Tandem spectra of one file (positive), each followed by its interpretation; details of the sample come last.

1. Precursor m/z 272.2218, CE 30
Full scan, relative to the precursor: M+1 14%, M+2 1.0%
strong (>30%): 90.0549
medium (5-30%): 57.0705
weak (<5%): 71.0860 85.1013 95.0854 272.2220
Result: [M+H]+ of C15H29NO3; probably 2-(dodecanoylamino)propanoic acid, CCCCCCCCCCCC(=O)NC(C)C(=O)O or a near isomer. Class: Carboxylic acids and derivatives. Elutes at 13.8 min.
Peaks:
  272.2220 C15H30NO3+ precursor
  90.0549 C3H8NO2+
  57.0705 C4H9+
Structure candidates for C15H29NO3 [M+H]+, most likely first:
  2-(dodecanoylamino)propanoic acid, CCCCCCCCCCCC(=O)NC(C)C(=O)O (0.30)
  N-Dodecanoyl-N-methylglycine, CCCCCCCCCCCC(=O)N(C)CC(=O)O (0.17)
  none of these (0.53)

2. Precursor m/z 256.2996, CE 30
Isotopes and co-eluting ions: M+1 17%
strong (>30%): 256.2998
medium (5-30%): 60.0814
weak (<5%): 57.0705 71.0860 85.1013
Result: [M]+ of C17H38N; a weak lead is Trimethyltetradecylammonium, CCCCCCCCCCCCCC[N+](C)(C)C or something close to it. Class: Organonitrogen compounds. Elutes at 13.5 min.
Peaks:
  256.2998 C17H38N+ precursor
  85.1013 C6H13+
  71.0860 C5H11+
  60.0814 C3H10N+
  57.0705 C4H9+
Structure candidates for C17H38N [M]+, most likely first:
  Trimethyltetradecylammonium, CCCCCCCCCCCCCC[N+](C)(C)C (0.63)
  none of these (0.37)

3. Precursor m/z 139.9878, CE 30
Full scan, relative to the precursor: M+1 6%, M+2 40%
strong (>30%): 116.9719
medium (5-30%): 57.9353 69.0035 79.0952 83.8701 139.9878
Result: Reads as inorganic or metal-containing ion. Elutes at 13.7 min.

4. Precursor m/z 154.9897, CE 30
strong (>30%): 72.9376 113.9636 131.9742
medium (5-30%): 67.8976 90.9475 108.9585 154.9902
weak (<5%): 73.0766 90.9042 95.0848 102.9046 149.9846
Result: Reads as inorganic or metal-containing ion. Elutes at 13.3 min.

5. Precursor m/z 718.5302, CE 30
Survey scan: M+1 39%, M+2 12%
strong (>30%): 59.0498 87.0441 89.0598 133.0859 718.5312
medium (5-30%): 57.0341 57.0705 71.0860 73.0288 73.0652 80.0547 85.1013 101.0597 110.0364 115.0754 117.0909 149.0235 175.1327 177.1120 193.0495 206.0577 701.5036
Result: Ion formula probably C35H76NO13+. Elutes at 13.6 min.
Peaks:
  718.5312 C35H76NO13+ precursor
  701.5036 C35H73O13+ (NH3 lost)
  193.0495 C10H9O4+
  177.1120 C8H17O4+
  175.1327 C9H19O3+
  149.0235 C8H5O3+
  133.0859 C6H13O3+
  117.0909 C6H13O2+
  115.0754 C6H11O2+
  110.0364 C6H6O2+•
  101.0597 C5H9O2+
  89.0598 C4H9O2+
  87.0441 C4H7O2+
  85.1013 C6H13+
  73.0652 C4H9O+
  73.0288 C3H5O2+
  71.0860 C5H11+
  59.0498 C3H7O+
  57.0705 C4H9+
  57.0341 C3H5O+

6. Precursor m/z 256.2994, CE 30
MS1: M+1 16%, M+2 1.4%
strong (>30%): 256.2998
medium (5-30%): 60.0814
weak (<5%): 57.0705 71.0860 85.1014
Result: [M]+ of C17H38N; a weak lead is Trimethyltetradecylammonium, CCCCCCCCCCCCCC[N+](C)(C)C or something close to it. Class: Organonitrogen compounds. Elutes at 13.3 min.
Peaks:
  256.2998 C17H38N+ precursor
  85.1014 C6H13+
  71.0860 C5H11+
  60.0814 C3H10N+
  57.0705 C4H9+
Structure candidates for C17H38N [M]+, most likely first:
  Trimethyltetradecylammonium, CCCCCCCCCCCCCC[N+](C)(C)C (0.63)
  none of these (0.37)

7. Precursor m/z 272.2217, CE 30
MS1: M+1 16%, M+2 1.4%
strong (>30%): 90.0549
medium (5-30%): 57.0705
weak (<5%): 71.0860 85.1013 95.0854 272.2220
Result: [M+H]+ of C15H29NO3; probably 2-(dodecanoylamino)propanoic acid, CCCCCCCCCCCC(=O)NC(C)C(=O)O or a near isomer. Class: Carboxylic acids and derivatives. Elutes at 13.5 min.
Peaks:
  272.2220 C15H30NO3+ precursor
  90.0549 C3H8NO2+
  57.0705 C4H9+
Structure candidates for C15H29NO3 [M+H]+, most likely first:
  2-(dodecanoylamino)propanoic acid, CCCCCCCCCCCC(=O)NC(C)C(=O)O (0.30)
  N-Dodecanoyl-N-methylglycine, CCCCCCCCCCCC(=O)N(C)CC(=O)O (0.17)
  none of these (0.53)

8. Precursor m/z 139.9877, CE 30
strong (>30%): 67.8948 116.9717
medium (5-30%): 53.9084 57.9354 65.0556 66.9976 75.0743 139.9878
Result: Reads as inorganic or metal-containing ion. Elutes at 13.4 min.

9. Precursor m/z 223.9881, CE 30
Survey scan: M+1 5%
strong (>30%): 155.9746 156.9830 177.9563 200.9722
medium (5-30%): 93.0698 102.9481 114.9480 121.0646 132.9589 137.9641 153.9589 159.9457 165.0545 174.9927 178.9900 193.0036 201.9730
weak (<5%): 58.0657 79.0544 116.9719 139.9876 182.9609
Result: Reads as inorganic or metal-containing ion. Elutes at 12.9 min.

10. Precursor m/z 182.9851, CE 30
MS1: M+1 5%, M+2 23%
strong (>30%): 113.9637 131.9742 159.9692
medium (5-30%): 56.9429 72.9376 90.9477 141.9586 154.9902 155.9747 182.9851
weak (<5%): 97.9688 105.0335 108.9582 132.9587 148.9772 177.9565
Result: Reads as inorganic or metal-containing ion. Elutes at 13.2 min.

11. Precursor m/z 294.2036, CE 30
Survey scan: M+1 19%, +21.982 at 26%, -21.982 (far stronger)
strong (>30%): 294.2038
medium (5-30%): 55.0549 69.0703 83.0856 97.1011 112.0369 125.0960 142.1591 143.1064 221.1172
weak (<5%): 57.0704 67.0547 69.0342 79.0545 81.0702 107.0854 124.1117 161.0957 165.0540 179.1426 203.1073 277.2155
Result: [M+Na]+ of C15H29NO3; probably 2-(dodecanoylamino)propanoic acid, CCCCCCCCCCCC(=O)NC(C)C(=O)O or a near isomer. Class: Carboxylic acids and derivatives. This ion alone may not settle the call. Elutes at 13.5 min.
Peaks:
  294.2038 C15H29NNaO3+ precursor
  179.1426 C12H19O+
  161.0957 C11H13O+
  143.1064 C8H15O2+
  142.1591 C9H20N+
  125.0960 C8H13O+
  124.1117 C8H14N+
  112.0369 C3H7NNaO2+
  107.0854 C8H11+
  97.1011 C7H13+
  83.0856 C6H11+
  81.0702 C6H9+
  79.0545 C6H7+
  69.0703 C5H9+
  69.0342 C4H5O+
  67.0547 C5H7+
  57.0704 C4H9+
  55.0549 C4H7+

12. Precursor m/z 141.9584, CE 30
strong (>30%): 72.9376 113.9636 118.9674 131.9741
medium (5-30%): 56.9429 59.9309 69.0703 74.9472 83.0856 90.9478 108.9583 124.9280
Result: Reads as inorganic or metal-containing ion. The spectrum may be mixed. Elutes at 13.4 min.

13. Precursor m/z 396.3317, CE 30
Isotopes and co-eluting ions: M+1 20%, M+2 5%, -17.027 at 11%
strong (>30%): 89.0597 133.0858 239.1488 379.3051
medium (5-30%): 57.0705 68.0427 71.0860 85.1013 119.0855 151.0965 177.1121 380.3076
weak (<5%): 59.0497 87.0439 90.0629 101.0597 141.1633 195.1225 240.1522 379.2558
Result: [M+NH4]+ of C20H42O6; a weak lead is 2-[2-[2-[2-(2-decoxyethoxy)ethoxy]ethoxy]ethoxy]ethanol, CCCCCCCCCCOCCOCCOCCOCCOCCO or something close to it. Class: Organooxygen compounds. Elutes at 13.8 min.
Peaks:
  379.3051 C20H43O6+ (NH3 lost)
  239.1488 C10H23O6+
  177.1121 C8H17O4+
  151.0965 C6H15O4+
  133.0858 C6H13O3+
  119.0855 C9H11+
  89.0597 C4H9O2+
  85.1013 C6H13+
  71.0860 C5H11+
  57.0705 C4H9+
Structure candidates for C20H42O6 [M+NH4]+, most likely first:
  2-[2-[2-[2-(2-decoxyethoxy)ethoxy]ethoxy]ethoxy]ethanol, CCCCCCCCCCOCCOCCOCCOCCOCCO (0.51)
  CCCCC(C)CCCCOCCOCCOCCOCCOCCO (0.06)
  CCCCCCC(C)CCOCCOCCOCCOCCOCCO (0.05)
  CC(C)CCCCCCCOCCOCCOCCOCCOCCO (0.04)
  CCCCCC(C)CCCOCCOCCOCCOCCOCCO (0.04)
  none of these (0.30)

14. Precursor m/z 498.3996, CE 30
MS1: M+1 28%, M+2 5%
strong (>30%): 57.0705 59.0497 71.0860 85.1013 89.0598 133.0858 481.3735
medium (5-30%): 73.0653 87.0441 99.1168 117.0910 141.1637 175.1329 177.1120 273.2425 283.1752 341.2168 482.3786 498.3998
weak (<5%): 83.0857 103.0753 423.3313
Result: [M+NH4]+ of C25H52O8; a weak lead is CCCCCCCCCCCOCCOCCOCCOCCOCCOCCOCCO or something close to it. Class: Organooxygen compounds. Elutes at 13.7 min.
Peaks:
  498.3998 C25H56NO8+ precursor
  481.3735 C25H53O8+ (NH3 lost)
  423.3313 C22H47O7+ (C3H9NO lost)
  341.2168 C15H33O8+
  283.1752 C12H27O7+
  273.2425 C16H33O3+
  177.1120 C8H17O4+
  175.1329 C9H19O3+
  141.1637 C10H21+
  133.0858 C6H13O3+
  117.0910 C6H13O2+
  103.0753 C5H11O2+
  99.1168 C7H15+
  89.0598 C4H9O2+
  87.0441 C4H7O2+
  85.1013 C6H13+
  83.0857 C6H11+
  73.0653 C4H9O+
  71.0860 C5H11+
  59.0497 C3H7O+
  57.0705 C4H9+
Structure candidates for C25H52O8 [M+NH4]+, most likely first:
  CCCCCCCCCCOCC(C)OCCOCCOCCOCCOCCOCCO (0.30)
  CCCCCCCCCCCOCCOCCOCCOCCOCCOCCOCCO (0.12)
  none of these (0.58)

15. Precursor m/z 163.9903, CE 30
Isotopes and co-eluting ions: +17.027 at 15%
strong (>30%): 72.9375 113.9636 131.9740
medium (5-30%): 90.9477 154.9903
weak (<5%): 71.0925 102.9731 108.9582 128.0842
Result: Reads as inorganic or metal-containing ion. Elutes at 13.4 min.

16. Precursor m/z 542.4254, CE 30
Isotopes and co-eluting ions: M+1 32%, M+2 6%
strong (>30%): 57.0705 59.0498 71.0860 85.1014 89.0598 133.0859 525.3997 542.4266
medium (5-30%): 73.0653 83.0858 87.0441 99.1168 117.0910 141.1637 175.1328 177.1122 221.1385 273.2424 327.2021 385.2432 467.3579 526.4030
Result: [M+NH4]+ of C27H56O9; a weak lead is CCCCCCCCCCOCC(C)OCCOCCOCCOCCOCCOCCOCCO or something close to it. Class: Organooxygen compounds. Elutes at 13.7 min.
Peaks:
  542.4266 C27H60NO9+ precursor
  525.3997 C27H57O9+ (NH3 lost)
  467.3579 C24H51O8+ (C3H9NO lost)
  385.2432 C17H37O9+
  327.2021 C14H31O8+
  273.2424 C16H33O3+
  221.1385 C10H21O5+
  177.1122 C8H17O4+
  175.1328 C9H19O3+
  141.1637 C10H21+
  133.0859 C6H13O3+
  117.0910 C6H13O2+
  99.1168 C7H15+
  89.0598 C4H9O2+
  87.0441 C4H7O2+
  85.1014 C6H13+
  83.0858 C6H11+
  73.0653 C4H9O+
  71.0860 C5H11+
  59.0498 C3H7O+
  57.0705 C4H9+
Structure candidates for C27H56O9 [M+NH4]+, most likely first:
  CCCCCCCCCCOCC(C)OCCOCCOCCOCCOCCOCCOCCO (0.39)
  CCCCCCCCCCOCCCOCCOCCOCCOCCOCCOCCOCCO (in silico) (0.04)
  CCCCCCCCCCCOCCOCCOCCOCCOCCOCCOCCOCCO (0.03)
  none of these (0.54)

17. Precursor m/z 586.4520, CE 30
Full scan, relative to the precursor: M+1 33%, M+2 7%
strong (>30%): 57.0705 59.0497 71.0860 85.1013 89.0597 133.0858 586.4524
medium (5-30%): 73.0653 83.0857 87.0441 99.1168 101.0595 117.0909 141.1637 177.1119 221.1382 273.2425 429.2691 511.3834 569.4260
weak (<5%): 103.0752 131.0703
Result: [M+NH4]+ of C29H60O10; a weak lead is CCCCCCCCCCCOCCOCCOCCOCCOCCOCCOCCOCCOCCO or something close to it. Class: Organooxygen compounds. Elutes at 13.7 min.
Peaks:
  586.4524 C29H64NO10+ precursor
  569.4260 C29H61O10+ (NH3 lost)
  511.3834 C26H55O9+ (C3H9NO lost)
  429.2691 C19H41O10+
  273.2425 C16H33O3+
  221.1382 C10H21O5+
  177.1119 C8H17O4+
  141.1637 C10H21+
  133.0858 C6H13O3+
  131.0703 C6H11O3+
  117.0909 C6H13O2+
  101.0595 C5H9O2+
  99.1168 C7H15+
  89.0597 C4H9O2+
  87.0441 C4H7O2+
  85.1013 C6H13+
  83.0857 C6H11+
  73.0653 C4H9O+
  71.0860 C5H11+
  59.0497 C3H7O+
  57.0705 C4H9+
Structure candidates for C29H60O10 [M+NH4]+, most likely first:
  CCCCCCCCCCCOCCOCCOCCOCCOCCOCCOCCOCCOCCO (0.59)
  none of these (0.41)

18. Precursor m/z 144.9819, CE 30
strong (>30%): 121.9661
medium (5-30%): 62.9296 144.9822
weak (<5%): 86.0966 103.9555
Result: Reads as inorganic or metal-containing ion. This scan alone may not settle the call. Elutes at 13.4 min.

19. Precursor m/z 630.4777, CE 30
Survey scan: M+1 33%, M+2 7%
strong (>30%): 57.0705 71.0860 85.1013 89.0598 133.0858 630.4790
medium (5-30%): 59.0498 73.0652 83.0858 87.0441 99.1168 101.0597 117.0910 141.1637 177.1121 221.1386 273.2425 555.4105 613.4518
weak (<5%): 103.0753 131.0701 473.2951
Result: [M+NH4]+ of C31H64O11; a weak lead is CCCCCCCCCCCOCCOCCOCCOCCOCCOCCOCCOCCOCCOCCO or something close to it. Class: Organooxygen compounds. Elutes at 13.7 min.
Peaks:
  630.4790 C31H68NO11+ precursor
  613.4518 C31H65O11+ (NH3 lost)
  555.4105 C28H59O10+ (C3H9NO lost)
  473.2951 C21H45O11+
  273.2425 C16H33O3+
  221.1386 C10H21O5+
  177.1121 C8H17O4+
  141.1637 C10H21+
  133.0858 C6H13O3+
  131.0701 C6H11O3+
  117.0910 C6H13O2+
  101.0597 C5H9O2+
  99.1168 C7H15+
  89.0598 C4H9O2+
  87.0441 C4H7O2+
  85.1013 C6H13+
  83.0858 C6H11+
  73.0652 C4H9O+
  71.0860 C5H11+
  59.0498 C3H7O+
  57.0705 C4H9+
Structure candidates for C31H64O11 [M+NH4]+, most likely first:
  CCCCCCCCCCCOCCOCCOCCOCCOCCOCCOCCOCCOCCOCCO (0.57)
  none of these (0.43)

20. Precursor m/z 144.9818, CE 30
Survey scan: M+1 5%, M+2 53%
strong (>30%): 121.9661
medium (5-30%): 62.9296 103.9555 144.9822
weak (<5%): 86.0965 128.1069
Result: Reads as inorganic or metal-containing ion. Elutes at 13.6 min.

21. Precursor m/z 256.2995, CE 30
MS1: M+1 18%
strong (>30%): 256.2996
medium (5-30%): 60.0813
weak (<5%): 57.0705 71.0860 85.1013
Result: [M]+ of C17H38N; a weak lead is Trimethyltetradecylammonium, CCCCCCCCCCCCCC[N+](C)(C)C or something close to it. Class: Organonitrogen compounds. Elutes at 13.0 min.
Peaks:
  256.2996 C17H38N+ precursor
  85.1013 C6H13+
  71.0860 C5H11+
  60.0813 C3H10N+
  57.0705 C4H9+
Structure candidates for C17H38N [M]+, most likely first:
  Trimethyltetradecylammonium, CCCCCCCCCCCCCC[N+](C)(C)C (0.63)
  none of these (0.37)

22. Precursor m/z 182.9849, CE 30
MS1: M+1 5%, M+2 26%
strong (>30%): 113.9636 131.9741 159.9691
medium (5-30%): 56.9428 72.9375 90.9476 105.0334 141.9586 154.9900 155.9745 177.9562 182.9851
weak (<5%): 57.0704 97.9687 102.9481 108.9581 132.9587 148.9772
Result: Reads as inorganic or metal-containing ion. Elutes at 13.5 min.

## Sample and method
Instrument: Thermo Scientific Q Exactive Plus
